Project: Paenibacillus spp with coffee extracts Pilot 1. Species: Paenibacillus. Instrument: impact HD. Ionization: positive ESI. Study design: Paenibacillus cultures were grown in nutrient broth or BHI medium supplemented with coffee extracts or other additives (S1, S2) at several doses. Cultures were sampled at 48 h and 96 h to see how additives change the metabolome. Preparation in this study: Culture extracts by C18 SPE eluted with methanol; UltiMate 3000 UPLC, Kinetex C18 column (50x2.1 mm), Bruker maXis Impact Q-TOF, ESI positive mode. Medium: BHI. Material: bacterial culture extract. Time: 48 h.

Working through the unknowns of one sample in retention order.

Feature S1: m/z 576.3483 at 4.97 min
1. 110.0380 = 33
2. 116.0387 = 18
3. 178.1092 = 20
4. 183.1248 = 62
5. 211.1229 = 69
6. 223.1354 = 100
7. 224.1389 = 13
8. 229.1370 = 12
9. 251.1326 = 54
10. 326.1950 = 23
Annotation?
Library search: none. Ranked ion formulas (unconfirmed): C31H50N3O5S+ (83% of fragment height).

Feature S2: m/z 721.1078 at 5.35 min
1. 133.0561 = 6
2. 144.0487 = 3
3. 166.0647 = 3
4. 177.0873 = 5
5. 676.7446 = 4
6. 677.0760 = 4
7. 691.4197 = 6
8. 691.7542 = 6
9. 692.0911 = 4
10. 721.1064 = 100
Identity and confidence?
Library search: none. Formula: undetermined.

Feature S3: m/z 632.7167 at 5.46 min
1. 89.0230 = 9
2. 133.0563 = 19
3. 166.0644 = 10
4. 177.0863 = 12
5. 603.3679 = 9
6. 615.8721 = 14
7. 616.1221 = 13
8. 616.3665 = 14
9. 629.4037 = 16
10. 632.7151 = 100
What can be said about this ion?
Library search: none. Formula: undetermined. Small ions: 89.0230 C3H5O3+.

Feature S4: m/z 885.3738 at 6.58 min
1. 119.0540 = 99
2. 377.0463 = 16
3. 649.2121 = 34 (C31H37O15+)
4. 689.2439 = 48
5. 690.2505 = 18 (C34H42O15+•)
6. 767.2924 = 72 (C40H47O15+ (C2H14O5 lost))
7. 768.2963 = 33
8. 807.3246 = 53 (C36H55O20+ (C6H6 lost))
9. 808.3294 = 25
10. 885.3722 = 100 (C42H61O20+ (precursor))
Best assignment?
Tentative composition C42H61O20+. This ion alone may not settle the call.

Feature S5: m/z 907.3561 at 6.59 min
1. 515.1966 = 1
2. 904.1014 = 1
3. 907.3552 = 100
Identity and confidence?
Tentative composition C42H60NaO20+. A better scan would help confirm this.

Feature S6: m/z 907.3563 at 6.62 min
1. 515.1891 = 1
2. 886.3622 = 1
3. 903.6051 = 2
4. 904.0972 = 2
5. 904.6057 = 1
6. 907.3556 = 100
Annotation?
Tentative composition C42H60NaO20+. A better scan would help confirm this.

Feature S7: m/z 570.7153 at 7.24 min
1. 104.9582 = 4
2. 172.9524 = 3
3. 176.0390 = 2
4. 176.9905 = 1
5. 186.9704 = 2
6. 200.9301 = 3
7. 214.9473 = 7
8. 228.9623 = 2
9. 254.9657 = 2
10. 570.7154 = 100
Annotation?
Likely inorganic or metal-containing ion.

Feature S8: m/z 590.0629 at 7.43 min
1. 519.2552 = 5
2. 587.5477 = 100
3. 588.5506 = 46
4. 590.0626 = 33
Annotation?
Likely inorganic or metal-containing ion.
